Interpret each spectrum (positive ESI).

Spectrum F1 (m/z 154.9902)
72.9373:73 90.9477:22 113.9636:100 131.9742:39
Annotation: Likely inorganic or metal-containing ion. Retention time: 39 s.

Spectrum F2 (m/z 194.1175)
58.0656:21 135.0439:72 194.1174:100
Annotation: Tentatively (4-carboxyphenyl)methyl-trimethylazanium, C[N+](C)(C)Cc1ccc(C(=O)O)cc1 (C11H16NO2, [M]+). Retention time: 40 s.
Peak assignments: 58.0656 C3H8N+ (C8H8O2 lost); 135.0439 C8H7O2+ (C3H9N lost); 194.1174 C11H16NO2+ (precursor)
Ranked candidates for C11H16NO2 [M]+: (4-carboxyphenyl)methyl-trimethylazanium, C[N+](C)(C)Cc1ccc(C(=O)O)cc1 58%; (3-carboxyphenyl)methyl-trimethylazanium, C[N+](C)(C)Cc1cccc(C(=O)O)c1 6%; other 36%

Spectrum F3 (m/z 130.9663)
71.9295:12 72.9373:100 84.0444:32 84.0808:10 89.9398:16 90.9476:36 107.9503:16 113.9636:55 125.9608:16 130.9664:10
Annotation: Likely inorganic or metal-containing ion. Retention time: 41 s.

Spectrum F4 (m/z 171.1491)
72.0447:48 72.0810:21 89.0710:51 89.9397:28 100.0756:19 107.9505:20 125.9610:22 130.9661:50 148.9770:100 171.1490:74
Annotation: Ion formula probably C9H19N2O+. Retention time: 42 s.

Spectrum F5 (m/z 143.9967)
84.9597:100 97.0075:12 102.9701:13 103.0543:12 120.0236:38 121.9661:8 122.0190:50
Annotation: Likely inorganic or metal-containing ion. This scan alone may not settle the call. Retention time: 43 s.

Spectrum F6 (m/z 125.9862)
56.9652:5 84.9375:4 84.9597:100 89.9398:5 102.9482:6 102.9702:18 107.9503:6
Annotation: Likely inorganic or metal-containing ion. Retention time: 44 s.

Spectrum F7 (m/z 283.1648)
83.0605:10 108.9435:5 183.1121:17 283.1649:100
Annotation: Ion formula probably C14H23N2O4+. This ion alone may not settle the call. Retention time: 48 s.
Peak assignments: 83.0605 C4H7N2+; 183.1121 C9H15N2O2+ (C5H8O2 lost); 283.1649 C14H23N2O4+ (precursor)

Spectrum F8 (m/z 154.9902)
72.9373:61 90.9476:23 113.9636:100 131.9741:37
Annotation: Likely inorganic or metal-containing ion. Retention time: 50 s.

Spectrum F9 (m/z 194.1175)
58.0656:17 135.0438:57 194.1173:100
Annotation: Tentatively (4-carboxyphenyl)methyl-trimethylazanium, C[N+](C)(C)Cc1ccc(C(=O)O)cc1 (C11H16NO2, [M]+). Retention time: 50 s.
Peak assignments: 58.0656 C3H8N+ (C8H8O2 lost); 135.0438 C8H7O2+ (C3H9N lost); 194.1173 C11H16NO2+ (precursor)
Ranked candidates for C11H16NO2 [M]+: (4-carboxyphenyl)methyl-trimethylazanium, C[N+](C)(C)Cc1ccc(C(=O)O)cc1 58%; (3-carboxyphenyl)methyl-trimethylazanium, C[N+](C)(C)Cc1cccc(C(=O)O)c1 6%; other 36%

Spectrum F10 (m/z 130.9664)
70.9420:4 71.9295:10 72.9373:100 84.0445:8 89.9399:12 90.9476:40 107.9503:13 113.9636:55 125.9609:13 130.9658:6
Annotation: Likely inorganic or metal-containing ion. Retention time: 51 s.

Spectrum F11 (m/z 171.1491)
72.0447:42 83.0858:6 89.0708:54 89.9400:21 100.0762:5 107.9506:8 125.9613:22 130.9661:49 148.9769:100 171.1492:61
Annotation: Ion formula probably C9H19N2O+. Much of the strong signal is not assigned to this ion. Retention time: 54 s.

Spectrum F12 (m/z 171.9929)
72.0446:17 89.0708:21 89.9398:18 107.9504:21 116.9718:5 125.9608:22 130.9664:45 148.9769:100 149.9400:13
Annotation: Likely inorganic or metal-containing ion. Retention time: 57 s.

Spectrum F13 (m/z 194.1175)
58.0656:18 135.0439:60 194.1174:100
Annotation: Tentatively (4-carboxyphenyl)methyl-trimethylazanium, C[N+](C)(C)Cc1ccc(C(=O)O)cc1 (C11H16NO2, [M]+). Retention time: 61 s.
Peak assignments: 58.0656 C3H8N+ (C8H8O2 lost); 135.0439 C8H7O2+ (C3H9N lost); 194.1174 C11H16NO2+ (precursor)
Ranked candidates for C11H16NO2 [M]+: (4-carboxyphenyl)methyl-trimethylazanium, C[N+](C)(C)Cc1ccc(C(=O)O)cc1 58%; (3-carboxyphenyl)methyl-trimethylazanium, C[N+](C)(C)Cc1cccc(C(=O)O)c1 6%; other 36%

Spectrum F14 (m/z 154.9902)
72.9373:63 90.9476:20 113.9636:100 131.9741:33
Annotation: Likely inorganic or metal-containing ion. Retention time: 61 s.

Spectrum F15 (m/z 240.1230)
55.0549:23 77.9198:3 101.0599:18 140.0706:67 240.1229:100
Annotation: Ion C12H18NO4+, likely [M+H]+ of C12H17NO4; structure open. This scan alone may not settle the call. Retention time: 61 s.
Peak assignments: 55.0549 C4H7+ (C8H11NO4 lost); 101.0599 C5H9O2+ (C7H9NO2 lost); 140.0706 C7H10NO2+ (C5H8O2 lost); 240.1229 C12H18NO4+ (precursor)

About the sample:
Organism or sample type: Rattus
Acquired on: Q Exactive
Preparation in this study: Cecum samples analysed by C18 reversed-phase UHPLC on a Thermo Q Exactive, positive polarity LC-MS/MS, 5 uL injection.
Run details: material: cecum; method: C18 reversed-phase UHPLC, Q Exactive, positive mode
Dataset: SEED - Rat Cecum
Tags: SEED, CMI, rat, cecum
